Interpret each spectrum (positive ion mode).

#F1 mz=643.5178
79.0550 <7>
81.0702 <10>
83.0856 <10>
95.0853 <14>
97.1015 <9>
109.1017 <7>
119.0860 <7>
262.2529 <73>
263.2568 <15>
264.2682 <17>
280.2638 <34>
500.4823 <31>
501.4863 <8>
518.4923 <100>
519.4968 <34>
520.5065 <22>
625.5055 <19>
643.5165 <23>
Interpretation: [M+H]+ of C36H71N2O5P; a weak lead is CCCCCCCCCC=CCCC=CC(O)C(COP(=O)(O)CCN)NC(=O)CCCCCCCCCCCCCCC or something close to it. Retention 1016 s.
Structure candidates for C36H71N2O5P [M+H]+, most likely first: 64% CCCCCCCCCC=CCCC=CC(O)C(COP(=O)(O)CCN)NC(=O)CCCCCCCCCCCCCCC | 36% something else
Assigned peaks: 79.0550: C6H7+ | 81.0702: C6H9+ | 83.0856: C6H11+ | 95.0853: C7H11+ | 97.1015: C7H13+ | 109.1017: C8H13+ | 119.0860: C9H11+ | 262.2529: C18H32N+ | 264.2682: C18H34N+ | 280.2638: C18H34NO+ | 500.4823: C34H62NO+ | 518.4923: C34H64NO2+ | 520.5065: C34H66NO2+ | 625.5055: C36H70N2O4P+ loss of H2O | 643.5165: precursor

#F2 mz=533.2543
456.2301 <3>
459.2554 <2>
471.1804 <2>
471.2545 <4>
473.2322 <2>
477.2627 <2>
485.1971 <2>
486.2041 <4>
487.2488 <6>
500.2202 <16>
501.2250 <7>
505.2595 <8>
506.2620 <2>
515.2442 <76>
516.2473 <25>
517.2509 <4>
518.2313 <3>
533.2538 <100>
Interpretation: Best ion formula, uncertain: C33H33N4O3+. Retention 1017 s.
Assigned peaks: 471.2545: C32H31N4+ loss of CH2O3 | 487.2488: C32H31N4O+ loss of CH2O2 | 500.2202: C32H28N4O2+• | 505.2595: C32H33N4O2+ loss of CO | 515.2442: C33H31N4O2+ loss of H2O | 533.2538: precursor

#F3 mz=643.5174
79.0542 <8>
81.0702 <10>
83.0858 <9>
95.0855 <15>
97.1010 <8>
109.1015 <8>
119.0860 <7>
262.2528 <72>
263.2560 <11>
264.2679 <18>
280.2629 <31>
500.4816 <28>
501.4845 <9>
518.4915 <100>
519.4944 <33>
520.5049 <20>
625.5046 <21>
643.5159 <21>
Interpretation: [M+H]+ of C36H71N2O5P; a weak lead is CCCCCCCCCC=CCCC=CC(O)C(COP(=O)(O)CCN)NC(=O)CCCCCCCCCCCCCCC or something close to it. Retention 1017 s.
Structure candidates for C36H71N2O5P [M+H]+, most likely first: 64% CCCCCCCCCC=CCCC=CC(O)C(COP(=O)(O)CCN)NC(=O)CCCCCCCCCCCCCCC | 36% something else
Assigned peaks: 79.0542: C6H7+ | 81.0702: C6H9+ | 83.0858: C6H11+ | 95.0855: C7H11+ | 97.1010: C7H13+ | 109.1015: C8H13+ | 119.0860: C9H11+ | 262.2528: C18H32N+ | 264.2679: C18H34N+ | 280.2629: C18H34NO+ | 500.4816: C34H62NO+ | 518.4915: C34H64NO2+ | 625.5046: C36H70N2O4P+ loss of H2O | 643.5159: precursor

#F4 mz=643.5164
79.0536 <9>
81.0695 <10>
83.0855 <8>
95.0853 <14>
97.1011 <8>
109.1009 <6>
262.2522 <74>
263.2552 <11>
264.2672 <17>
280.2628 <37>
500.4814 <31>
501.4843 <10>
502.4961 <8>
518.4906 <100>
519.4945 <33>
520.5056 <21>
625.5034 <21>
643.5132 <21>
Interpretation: [M+H]+ of C36H71N2O5P; a weak lead is CCCCCCCCCC=CCCC=CC(O)C(COP(=O)(O)CCN)NC(=O)CCCCCCCCCCCCCCC or something close to it. Retention 1019 s.
Structure candidates for C36H71N2O5P [M+H]+, most likely first: 64% CCCCCCCCCC=CCCC=CC(O)C(COP(=O)(O)CCN)NC(=O)CCCCCCCCCCCCCCC | 36% something else
Assigned peaks: 79.0536: C6H7+ | 81.0695: C6H9+ | 83.0855: C6H11+ | 95.0853: C7H11+ | 97.1011: C7H13+ | 109.1009: C8H13+ | 262.2522: C18H32N+ | 264.2672: C18H34N+ | 280.2628: C18H34NO+ | 500.4814: C34H62NO+ | 502.4961: C34H64NO+ | 518.4906: C34H64NO2+ | 520.5056: C34H66NO2+ | 625.5034: C36H70N2O4P+ loss of H2O | 643.5132: precursor

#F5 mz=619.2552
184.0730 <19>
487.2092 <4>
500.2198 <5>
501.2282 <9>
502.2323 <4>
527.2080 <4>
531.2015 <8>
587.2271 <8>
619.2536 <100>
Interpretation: Losses from the precursor: CH4O to 587.2271. Formula candidates: C35H39O10+ 0.14. Retention 1022 s.

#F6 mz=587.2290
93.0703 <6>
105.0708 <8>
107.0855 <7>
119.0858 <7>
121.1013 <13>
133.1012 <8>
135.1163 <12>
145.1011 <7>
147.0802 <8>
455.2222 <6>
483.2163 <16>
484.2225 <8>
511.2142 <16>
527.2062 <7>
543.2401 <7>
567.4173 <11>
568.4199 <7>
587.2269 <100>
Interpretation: Best ion formula, uncertain: C35H31N4O5+. A better scan would help confirm this. Retention 1027 s.
Structure candidates for C35H30N4O5 [M+H]+, most likely first: 27% C=CC1=C(C)c2cc3[nH]c(c(C=CC(=O)O)c3C)c3c4nc(cc5[nH]c(cc1n2)c(C)c5C=C)C(C)=C4C(=O)C3C(=O)OC | 73% something else
Assigned peaks: 93.0703: C7H9+ | 107.0855: C8H11+ | 119.0858: C9H11+ | 121.1013: C9H13+ | 133.1012: C10H13+ | 135.1163: C10H15+ | 145.1011: C11H13+ | 147.0802: C10H11O+ | 511.2142: C33H27N4O2+ loss of C2H4O3 | 527.2062: C33H27N4O3+ loss of C2H4O2 | 543.2401: C34H31N4O3+ loss of CO2 | 587.2269: precursor

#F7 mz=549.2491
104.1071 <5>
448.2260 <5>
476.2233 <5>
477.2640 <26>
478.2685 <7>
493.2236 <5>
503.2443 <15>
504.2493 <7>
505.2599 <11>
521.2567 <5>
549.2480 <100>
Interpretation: [M+H]+ of C33H32N4O4; a weak lead is C=Cc1c(C)c2cc3nc4c5c6nc(cc7[nH]c(cc1[nH]2)c(C)c7CC)C(C)=C6C(=O)OC5(O)C(=O)CCC4C3C or something close to it. Class: Tetrapyrroles and derivatives. Retention 1028 s.
Structure candidates for C33H32N4O4 [M+H]+, most likely first: 35% C=Cc1c(C)c2cc3nc4c5c6nc(cc7[nH]c(cc1[nH]2)c(C)c7CC)C(C)=C6C(=O)OC5(O)C(=O)CCC4C3C | 4% C=CC1=C(C)c2cc3[nH]c(c4c5[nH]c(cc6nc(cc1n2)C(C)=C6CC)c(C)c5C(=O)OC4=O)C(CCC=O)C3C (in silico) | 61% something else
Assigned peaks: 104.1071: C5H14NO+ | 448.2260: C31H30NO2+ | 476.2233: C32H30NO3+ loss of CH3N3O | 477.2640: C31H33N4O+ loss of C2O3 | 493.2236: C30H29N4O3+ loss of C3H4O | 503.2443: C32H31N4O2+ loss of CH2O2 | 505.2599: C32H33N4O2+ loss of CO2 | 521.2567: C32H33N4O3+ loss of CO | 549.2480: precursor

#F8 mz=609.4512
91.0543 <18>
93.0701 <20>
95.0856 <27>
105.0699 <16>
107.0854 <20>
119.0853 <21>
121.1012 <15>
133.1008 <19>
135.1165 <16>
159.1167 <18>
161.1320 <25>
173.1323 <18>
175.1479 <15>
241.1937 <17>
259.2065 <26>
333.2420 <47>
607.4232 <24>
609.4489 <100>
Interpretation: Best ion formula, uncertain: C39H61O5+. Retention 1029 s.
Assigned peaks: 91.0543: C7H7+ | 93.0701: C7H9+ | 95.0856: C7H11+ | 105.0699: C8H9+ | 107.0854: C8H11+ | 119.0853: C9H11+ | 121.1012: C9H13+ | 133.1008: C10H13+ | 135.1165: C10H15+ | 159.1167: C12H15+ | 161.1320: C12H17+ | 173.1323: C13H17+ | 175.1479: C13H19+ | 241.1937: C18H25+ | 259.2065: C18H27O+ | 333.2420: C21H33O3+ | 609.4489: precursor

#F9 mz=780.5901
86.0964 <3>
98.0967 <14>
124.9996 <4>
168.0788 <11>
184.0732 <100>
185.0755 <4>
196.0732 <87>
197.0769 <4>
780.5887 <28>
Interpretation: Best ion formula, uncertain: C45H83NO7P+. Class: Glycerophospholipids. Retention 1029 s.
Assigned peaks: 98.0967: C6H12N+ | 168.0788: C5H15NO3P+ | 196.0732: C6H15NO4P+ | 780.5887: precursor

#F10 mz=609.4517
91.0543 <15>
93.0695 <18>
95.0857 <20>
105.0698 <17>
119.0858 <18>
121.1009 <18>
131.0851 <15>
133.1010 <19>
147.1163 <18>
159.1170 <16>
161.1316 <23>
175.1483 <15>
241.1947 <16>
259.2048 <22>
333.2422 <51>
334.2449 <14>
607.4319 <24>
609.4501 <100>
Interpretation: Best ion formula, uncertain: C39H61O5+. Retention 1030 s.
Assigned peaks: 91.0543: C7H7+ | 93.0695: C7H9+ | 95.0857: C7H11+ | 105.0698: C8H9+ | 119.0858: C9H11+ | 121.1009: C9H13+ | 131.0851: C10H11+ | 133.1010: C10H13+ | 147.1163: C11H15+ | 159.1170: C12H15+ | 161.1316: C12H17+ | 175.1483: C13H19+ | 241.1947: C18H25+ | 259.2048: C18H27O+ | 333.2422: C21H33O3+ | 609.4501: precursor

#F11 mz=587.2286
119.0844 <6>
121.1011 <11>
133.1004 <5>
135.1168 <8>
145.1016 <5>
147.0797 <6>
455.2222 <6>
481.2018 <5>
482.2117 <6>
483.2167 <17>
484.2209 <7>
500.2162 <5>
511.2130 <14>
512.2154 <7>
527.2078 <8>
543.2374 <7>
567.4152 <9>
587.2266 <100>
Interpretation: Best ion formula, uncertain: C35H31N4O5+. A better scan would help confirm this. Retention 1030 s.
Structure candidates for C35H30N4O5 [M+H]+, most likely first: 27% C=CC1=C(C)c2cc3[nH]c(c(C=CC(=O)O)c3C)c3c4nc(cc5[nH]c(cc1n2)c(C)c5C=C)C(C)=C4C(=O)C3C(=O)OC | 73% something else
Assigned peaks: 119.0844: C9H11+ | 121.1011: C9H13+ | 133.1004: C10H13+ | 135.1168: C10H15+ | 145.1016: C11H13+ | 147.0797: C10H11O+ | 482.2117: C34H28NO2+ | 511.2130: C33H27N4O2+ loss of C2H4O3 | 527.2078: C33H27N4O3+ loss of C2H4O2 | 543.2374: C34H31N4O3+ loss of CO2 | 587.2266: precursor

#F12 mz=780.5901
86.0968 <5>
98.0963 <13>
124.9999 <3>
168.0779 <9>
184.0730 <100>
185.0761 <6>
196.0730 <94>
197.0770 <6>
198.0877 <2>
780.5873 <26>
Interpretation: Best ion formula, uncertain: C45H83NO7P+. Class: Glycerophospholipids. Retention 1031 s.
Assigned peaks: 86.0968: C5H12N+ | 98.0963: C6H12N+ | 168.0779: C5H15NO3P+ | 196.0730: C6H15NO4P+ | 780.5873: precursor

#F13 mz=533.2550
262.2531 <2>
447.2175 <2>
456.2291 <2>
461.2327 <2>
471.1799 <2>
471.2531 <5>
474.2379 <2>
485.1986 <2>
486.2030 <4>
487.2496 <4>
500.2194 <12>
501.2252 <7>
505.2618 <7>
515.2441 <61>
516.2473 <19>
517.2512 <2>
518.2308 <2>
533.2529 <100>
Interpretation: C33H33N4O3+; most likely C33H32N4O3 as [M+H]+. No structure assigned. Class: Tetrapyrroles and derivatives. Retention 1031 s.
Assigned peaks: 471.2531: C32H31N4+ loss of CH2O3 | 487.2496: C32H31N4O+ loss of CH2O2 | 500.2194: C32H28N4O2+• | 501.2252: C32H29N4O2+ loss of CH4O | 505.2618: C32H33N4O2+ loss of CO | 515.2441: C33H31N4O2+ loss of H2O | 533.2529: precursor

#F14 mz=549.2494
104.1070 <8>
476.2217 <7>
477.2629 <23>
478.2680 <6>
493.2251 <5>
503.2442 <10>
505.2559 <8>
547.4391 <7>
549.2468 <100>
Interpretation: C33H33N4O4+; most likely C33H32N4O4 as [M+H]+. No structure assigned. Class: Tetrapyrroles and derivatives. Retention 1032 s.
Structure candidates for C33H32N4O4 [M+H]+, most likely first: 21% C=Cc1c(C)c2cc3nc4c5c6nc(cc7[nH]c(cc1[nH]2)c(C)c7CC)C(C)=C6C(=O)OC5(O)C(=O)CCC4C3C | 3% C=CC1=C(C)c2cc3[nH]c(c4c5[nH]c(cc6nc(cc1n2)C(C)=C6CC)c(C)c5C(=O)OC4=O)C(CCC=O)C3C (in silico) | 3% C=Cc1c(C)c2cc3[nH]c(cc4nc(cc5nc(cc1[nH]2)C(C)=C5CC(=O)O)C(CCC(=O)O)=C4C)c(C)c3C=C | 73% something else
Assigned peaks: 104.1070: C5H14NO+ | 476.2217: C32H30NO3+ loss of CH3N3O | 477.2629: C31H33N4O+ loss of C2O3 | 493.2251: C30H29N4O3+ loss of C3H4O | 503.2442: C32H31N4O2+ loss of CH2O2 | 549.2468: precursor

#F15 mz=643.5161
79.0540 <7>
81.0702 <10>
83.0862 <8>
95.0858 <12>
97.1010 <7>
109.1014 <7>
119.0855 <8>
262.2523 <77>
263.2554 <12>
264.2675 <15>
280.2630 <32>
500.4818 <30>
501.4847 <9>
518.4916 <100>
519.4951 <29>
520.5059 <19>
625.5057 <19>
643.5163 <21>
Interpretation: [M+H]+ of C36H71N2O5P; a weak lead is CCCCCCCCCC=CCCC=CC(O)C(COP(=O)(O)CCN)NC(=O)CCCCCCCCCCCCCCC or something close to it. Retention 1032 s.
Structure candidates for C36H71N2O5P [M+H]+, most likely first: 64% CCCCCCCCCC=CCCC=CC(O)C(COP(=O)(O)CCN)NC(=O)CCCCCCCCCCCCCCC | 36% something else
Assigned peaks: 79.0540: C6H7+ | 81.0702: C6H9+ | 83.0862: C6H11+ | 95.0858: C7H11+ | 97.1010: C7H13+ | 109.1014: C8H13+ | 119.0855: C9H11+ | 262.2523: C18H32N+ | 264.2675: C18H34N+ | 280.2630: C18H34NO+ | 500.4818: C34H62NO+ | 518.4916: C34H64NO2+ | 520.5059: C34H66NO2+ | 625.5057: C36H70N2O4P+ loss of H2O | 643.5163: precursor

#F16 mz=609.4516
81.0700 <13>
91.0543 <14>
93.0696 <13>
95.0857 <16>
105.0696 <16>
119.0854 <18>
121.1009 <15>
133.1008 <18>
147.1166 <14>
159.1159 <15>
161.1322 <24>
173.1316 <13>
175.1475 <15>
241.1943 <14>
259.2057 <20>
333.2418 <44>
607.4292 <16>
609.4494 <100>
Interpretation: Best ion formula, uncertain: C39H61O5+. Retention 1032 s.
Assigned peaks: 81.0700: C6H9+ | 91.0543: C7H7+ | 93.0696: C7H9+ | 95.0857: C7H11+ | 105.0696: C8H9+ | 119.0854: C9H11+ | 121.1009: C9H13+ | 133.1008: C10H13+ | 147.1166: C11H15+ | 159.1159: C12H15+ | 161.1322: C12H17+ | 173.1316: C13H17+ | 175.1475: C13H19+ | 241.1943: C18H25+ | 259.2057: C18H27O+ | 333.2418: C21H33O3+ | 609.4494: precursor

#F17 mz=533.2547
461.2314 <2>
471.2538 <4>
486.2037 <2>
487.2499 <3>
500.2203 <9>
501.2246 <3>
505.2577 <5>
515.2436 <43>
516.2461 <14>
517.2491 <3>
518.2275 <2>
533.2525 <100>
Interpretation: C33H33N4O3+; most likely C33H32N4O3 as [M+H]+. No structure assigned. Class: Tetrapyrroles and derivatives. Retention 1033 s.
Assigned peaks: 461.2314: C30H29N4O+ loss of C3H4O2 | 471.2538: C32H31N4+ loss of CH2O3 | 487.2499: C32H31N4O+ loss of CH2O2 | 500.2203: C32H28N4O2+• | 505.2577: C32H33N4O2+ loss of CO | 515.2436: C33H31N4O2+ loss of H2O | 533.2525: precursor

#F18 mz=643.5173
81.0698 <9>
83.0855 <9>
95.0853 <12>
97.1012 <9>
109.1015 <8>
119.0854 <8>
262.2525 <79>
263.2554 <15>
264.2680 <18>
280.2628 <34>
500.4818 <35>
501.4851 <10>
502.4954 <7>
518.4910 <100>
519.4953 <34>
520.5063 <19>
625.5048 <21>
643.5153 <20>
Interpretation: [M+H]+ of C36H71N2O5P; a weak lead is CCCCCCCCCC=CCCC=CC(O)C(COP(=O)(O)CCN)NC(=O)CCCCCCCCCCCCCCC or something close to it. Retention 1034 s.
Structure candidates for C36H71N2O5P [M+H]+, most likely first: 64% CCCCCCCCCC=CCCC=CC(O)C(COP(=O)(O)CCN)NC(=O)CCCCCCCCCCCCCCC | 36% something else
Assigned peaks: 81.0698: C6H9+ | 83.0855: C6H11+ | 95.0853: C7H11+ | 97.1012: C7H13+ | 109.1015: C8H13+ | 119.0854: C9H11+ | 262.2525: C18H32N+ | 264.2680: C18H34N+ | 280.2628: C18H34NO+ | 500.4818: C34H62NO+ | 502.4954: C34H64NO+ | 518.4910: C34H64NO2+ | 520.5063: C34H66NO2+ | 625.5048: C36H70N2O4P+ loss of H2O | 643.5153: precursor

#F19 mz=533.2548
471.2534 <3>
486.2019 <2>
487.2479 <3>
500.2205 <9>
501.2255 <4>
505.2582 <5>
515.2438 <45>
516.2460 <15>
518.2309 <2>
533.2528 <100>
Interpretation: C33H33N4O3+; most likely C33H32N4O3 as [M+H]+. No structure assigned. Class: Tetrapyrroles and derivatives. Retention 1034 s.
Assigned peaks: 471.2534: C32H31N4+ loss of CH2O3 | 487.2479: C32H31N4O+ loss of CH2O2 | 500.2205: C32H28N4O2+• | 505.2582: C32H33N4O2+ loss of CO | 515.2438: C33H31N4O2+ loss of H2O | 533.2528: precursor

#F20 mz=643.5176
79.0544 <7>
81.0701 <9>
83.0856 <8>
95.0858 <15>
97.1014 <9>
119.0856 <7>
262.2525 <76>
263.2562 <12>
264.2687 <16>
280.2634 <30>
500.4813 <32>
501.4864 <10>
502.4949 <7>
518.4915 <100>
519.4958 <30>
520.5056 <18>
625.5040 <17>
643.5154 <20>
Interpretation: [M+H]+ of C36H71N2O5P; a weak lead is CCCCCCCCCC=CCCC=CC(O)C(COP(=O)(O)CCN)NC(=O)CCCCCCCCCCCCCCC or something close to it. Retention 1035 s.
Structure candidates for C36H71N2O5P [M+H]+, most likely first: 64% CCCCCCCCCC=CCCC=CC(O)C(COP(=O)(O)CCN)NC(=O)CCCCCCCCCCCCCCC | 36% something else
Assigned peaks: 79.0544: C6H7+ | 81.0701: C6H9+ | 83.0856: C6H11+ | 95.0858: C7H11+ | 97.1014: C7H13+ | 119.0856: C9H11+ | 262.2525: C18H32N+ | 264.2687: C18H34N+ | 280.2634: C18H34NO+ | 500.4813: C34H62NO+ | 502.4949: C34H64NO+ | 518.4915: C34H64NO2+ | 520.5056: C34H66NO2+ | 625.5040: C36H70N2O4P+ loss of H2O | 643.5154: precursor

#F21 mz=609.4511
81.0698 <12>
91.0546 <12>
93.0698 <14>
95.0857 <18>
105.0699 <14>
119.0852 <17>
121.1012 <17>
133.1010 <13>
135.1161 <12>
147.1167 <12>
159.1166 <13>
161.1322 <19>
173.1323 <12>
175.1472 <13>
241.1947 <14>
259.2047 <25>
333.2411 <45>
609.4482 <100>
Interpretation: Best ion formula, uncertain: C39H61O5+. Retention 1036 s.
Assigned peaks: 81.0698: C6H9+ | 91.0546: C7H7+ | 93.0698: C7H9+ | 95.0857: C7H11+ | 105.0699: C8H9+ | 119.0852: C9H11+ | 121.1012: C9H13+ | 133.1010: C10H13+ | 135.1161: C10H15+ | 147.1167: C11H15+ | 159.1166: C12H15+ | 161.1322: C12H17+ | 173.1323: C13H17+ | 175.1472: C13H19+ | 241.1947: C18H25+ | 259.2047: C18H27O+ | 333.2411: C21H33O3+ | 609.4482: precursor

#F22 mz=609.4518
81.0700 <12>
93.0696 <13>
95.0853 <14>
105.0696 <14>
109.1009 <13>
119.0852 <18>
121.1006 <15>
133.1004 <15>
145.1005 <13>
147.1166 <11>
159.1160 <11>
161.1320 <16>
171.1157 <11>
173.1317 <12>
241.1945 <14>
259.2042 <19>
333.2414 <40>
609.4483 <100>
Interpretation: Best ion formula, uncertain: C39H61O5+. Retention 1037 s.
Assigned peaks: 81.0700: C6H9+ | 93.0696: C7H9+ | 95.0853: C7H11+ | 105.0696: C8H9+ | 109.1009: C8H13+ | 119.0852: C9H11+ | 121.1006: C9H13+ | 133.1004: C10H13+ | 145.1005: C11H13+ | 147.1166: C11H15+ | 159.1160: C12H15+ | 161.1320: C12H17+ | 171.1157: C13H15+ | 173.1317: C13H17+ | 241.1945: C18H25+ | 259.2042: C18H27O+ | 333.2414: C21H33O3+ | 609.4483: precursor

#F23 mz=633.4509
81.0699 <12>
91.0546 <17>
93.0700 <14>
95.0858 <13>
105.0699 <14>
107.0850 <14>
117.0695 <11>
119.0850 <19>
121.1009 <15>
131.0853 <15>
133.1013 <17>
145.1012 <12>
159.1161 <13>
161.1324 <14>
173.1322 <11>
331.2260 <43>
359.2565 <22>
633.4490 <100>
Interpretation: Best ion formula, uncertain: C41H61O5+. Retention 1043 s.
Assigned peaks: 81.0699: C6H9+ | 91.0546: C7H7+ | 93.0700: C7H9+ | 95.0858: C7H11+ | 105.0699: C8H9+ | 107.0850: C8H11+ | 117.0695: C9H9+ | 119.0850: C9H11+ | 121.1009: C9H13+ | 131.0853: C10H11+ | 133.1013: C10H13+ | 145.1012: C11H13+ | 159.1161: C12H15+ | 161.1324: C12H17+ | 173.1322: C13H17+ | 331.2260: C21H31O3+ | 359.2565: C23H35O3+ | 633.4490: precursor

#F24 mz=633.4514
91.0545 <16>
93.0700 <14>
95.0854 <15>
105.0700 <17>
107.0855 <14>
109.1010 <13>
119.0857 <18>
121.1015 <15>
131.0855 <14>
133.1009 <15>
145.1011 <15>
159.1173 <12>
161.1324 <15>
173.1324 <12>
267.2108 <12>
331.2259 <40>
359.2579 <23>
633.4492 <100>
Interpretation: Best ion formula, uncertain: C41H61O5+. Retention 1045 s.
Assigned peaks: 91.0545: C7H7+ | 93.0700: C7H9+ | 95.0854: C7H11+ | 105.0700: C8H9+ | 107.0855: C8H11+ | 109.1010: C8H13+ | 119.0857: C9H11+ | 121.1015: C9H13+ | 131.0855: C10H11+ | 133.1009: C10H13+ | 145.1011: C11H13+ | 159.1173: C12H15+ | 161.1324: C12H17+ | 173.1324: C13H17+ | 267.2108: C20H27+ | 331.2259: C21H31O3+ | 359.2579: C23H35O3+ | 633.4492: precursor

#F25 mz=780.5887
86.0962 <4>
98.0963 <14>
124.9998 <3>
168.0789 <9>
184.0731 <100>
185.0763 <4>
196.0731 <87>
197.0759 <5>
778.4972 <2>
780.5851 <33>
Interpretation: Best ion formula, uncertain: C45H83NO7P+. Class: Glycerophospholipids. Retention 1046 s.
Assigned peaks: 98.0963: C6H12N+ | 168.0789: C5H15NO3P+ | 196.0731: C6H15NO4P+ | 780.5851: precursor

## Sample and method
Source: Orbicella faveolata
Instrument: impact II
Preparation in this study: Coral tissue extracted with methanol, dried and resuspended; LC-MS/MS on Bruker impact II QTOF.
Sample metadata: material: coral tissue extract; health: healthy (SCTLD absent); treatment: amoxicillin and epoxy; setting: ECA; time: Winter
Study: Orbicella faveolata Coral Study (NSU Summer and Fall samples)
